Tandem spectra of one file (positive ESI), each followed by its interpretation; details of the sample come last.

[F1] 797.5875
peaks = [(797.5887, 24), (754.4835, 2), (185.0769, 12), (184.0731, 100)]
Tentative composition C45H83NO8P+. Observed at 444 s. Collision energy 23.

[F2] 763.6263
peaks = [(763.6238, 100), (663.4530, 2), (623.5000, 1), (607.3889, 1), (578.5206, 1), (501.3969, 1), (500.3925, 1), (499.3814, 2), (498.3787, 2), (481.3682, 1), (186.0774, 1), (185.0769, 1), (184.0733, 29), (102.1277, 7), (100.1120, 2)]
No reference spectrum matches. No confident formula. Observed at 447 s. Collision energy 23.

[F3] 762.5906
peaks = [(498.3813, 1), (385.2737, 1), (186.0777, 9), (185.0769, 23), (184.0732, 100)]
Likely the lipid PC 34:1 (C42H82NO8P, [M+H]+). What was isolated is the M+2 isotope of that ion. Observed at 449 s. Collision energy 23.

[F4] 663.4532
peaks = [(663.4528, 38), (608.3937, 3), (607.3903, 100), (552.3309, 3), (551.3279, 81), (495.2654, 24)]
[M+H]+ of C42H63O4P, probably Tris(2,4-di-tert-butylphenyl)phosphate, CC(C)(C)c1ccc(OP(=O)(Oc2ccc(C(C)(C)C)cc2C(C)(C)C)Oc2ccc(C(C)(C)C)cc2C(C)(C)C)c(C(C)(C)C)c1. Likely class: Organic phosphoric acids and derivatives. Observed at 444 s. Collision energy 23.
Structure candidates for C42H63O4P [M+H]+, most likely first: 0.78 Tris(2,4-di-tert-butylphenyl)phosphate, CC(C)(C)c1ccc(OP(=O)(Oc2ccc(C(C)(C)C)cc2C(C)(C)C)Oc2ccc(C(C)(C)C)cc2C(C)(C)C)c(C(C)(C)C)c1; 0.22 something else
Annotated peaks: 495.2654: C30H40O4P+; 551.3279: C34H48O4P+; 607.3903: C38H56O4P+ (loss of C4H8); 663.4528: C42H64O4P+ (precursor)

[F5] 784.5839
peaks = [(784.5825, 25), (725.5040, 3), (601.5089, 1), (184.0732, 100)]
C44H83NO8P+; most likely C44H82NO8P as [M+H]+. No structure assigned. Observed at 450 s. Collision energy 23.
Annotated peaks: 184.0732: C5H15NO4P+; 784.5825: C44H83NO8P+ (precursor)

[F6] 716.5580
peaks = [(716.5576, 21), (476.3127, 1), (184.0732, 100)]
Likely the lipid PC O-32:2 (C40H78NO7P, [M+H]+). Observed at 448 s. Collision energy 23.
Annotated peaks: 184.0732: C5H15NO4P+; 716.5576: C40H79NO7P+ (precursor)

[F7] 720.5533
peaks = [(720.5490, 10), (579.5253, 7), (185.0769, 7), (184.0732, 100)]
Likely the lipid PC 31:0 (C39H78NO8P, [M+H]+). Observed at 444 s. Collision energy 23.
Annotated peaks: 184.0732: C5H15NO4P+; 720.5490: C39H79NO8P+ (precursor)

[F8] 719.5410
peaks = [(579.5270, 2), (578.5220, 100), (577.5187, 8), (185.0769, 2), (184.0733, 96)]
Composition C39H77NO8P+; not identified further. What was isolated is the M+1 isotope of that ion. Observed at 446 s. Collision energy 23.

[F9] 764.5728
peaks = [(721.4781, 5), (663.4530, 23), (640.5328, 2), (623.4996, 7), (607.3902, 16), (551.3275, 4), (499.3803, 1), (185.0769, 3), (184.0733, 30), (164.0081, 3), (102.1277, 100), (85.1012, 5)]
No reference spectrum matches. No confident formula. Observed at 445 s. Collision energy 23.

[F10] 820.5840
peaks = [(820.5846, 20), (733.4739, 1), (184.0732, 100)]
C47H83NO8P+; most likely C47H82NO8P as [M+H]+. No structure assigned. Likely class: Glycerophospholipids. Observed at 443 s. Collision energy 23.
Annotated peaks: 184.0732: C5H15NO4P+; 820.5846: C47H83NO8P+ (precursor)

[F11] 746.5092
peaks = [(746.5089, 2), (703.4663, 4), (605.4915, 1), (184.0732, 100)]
Tentative composition C41H74NNaO7P+. Likely class: Glycerophospholipids. The spectrum may be mixed. Observed at 444 s. Collision energy 23.

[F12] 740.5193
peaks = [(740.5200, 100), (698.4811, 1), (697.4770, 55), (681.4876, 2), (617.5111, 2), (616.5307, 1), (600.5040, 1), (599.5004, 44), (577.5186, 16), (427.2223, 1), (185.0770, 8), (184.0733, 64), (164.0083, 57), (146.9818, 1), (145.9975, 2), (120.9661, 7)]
Tentative composition C39H76NNaO8P+. Likely class: Glycerophospholipids. Observed at 446 s. Collision energy 23.
Annotated peaks: 164.0083: C2H8NNaO4P+; 577.5186: C37H69O4+; 599.5004: C37H68NaO4+; 697.4770: C37H71NaO8P+ (loss of C2H5N); 740.5200: C39H76NNaO8P+ (precursor)

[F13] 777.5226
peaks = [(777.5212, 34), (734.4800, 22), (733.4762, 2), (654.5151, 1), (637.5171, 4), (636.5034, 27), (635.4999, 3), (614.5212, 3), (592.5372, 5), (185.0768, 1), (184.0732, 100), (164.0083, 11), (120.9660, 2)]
Tentative composition C42H76NNaO8P+. What was isolated is the M+1 isotope of that ion. The spectrum may be mixed. Observed at 442 s. Collision energy 23.

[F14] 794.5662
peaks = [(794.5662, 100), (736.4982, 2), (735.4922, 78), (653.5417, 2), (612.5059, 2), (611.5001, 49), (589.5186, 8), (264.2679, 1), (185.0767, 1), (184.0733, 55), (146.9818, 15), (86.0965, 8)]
Tentative composition C43H82NNaO8P+. Likely class: Glycerophospholipids. Observed at 448 s. Collision energy 23.
Annotated peaks: 86.0965: C5H12N+; 146.9818: C2H5NaO4P+; 589.5186: C38H69O4+; 735.4922: C40H73NaO8P+ (loss of C3H9N); 794.5662: C43H82NNaO8P+ (precursor)

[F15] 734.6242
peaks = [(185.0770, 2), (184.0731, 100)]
Lipid SM 36:0;O2 (C41H85N2O6P, [M+H]+); chains and positions are not fixed. What was isolated is the M+1 isotope of that ion. The spectrum may be mixed. Observed at 449 s. Collision energy 23.

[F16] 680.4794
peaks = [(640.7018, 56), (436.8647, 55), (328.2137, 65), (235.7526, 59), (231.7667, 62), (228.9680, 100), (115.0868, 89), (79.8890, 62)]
Composition C42H67NO4P+; not identified further. Another ion of the same compound would help confirm this. Observed at 447 s. Collision energy 23.

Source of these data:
Organism: Homo sapiens
Instrument: Thermo Orbitrap Exploris 240
Run details: treatment: mock infection; time: 24 hours post infection; material: cultured fibroblast cells; strain: HFF-hTERT fibroblasts; sample source: Primary human fibroblast cells (HFF); infection status: Uninfected
Study: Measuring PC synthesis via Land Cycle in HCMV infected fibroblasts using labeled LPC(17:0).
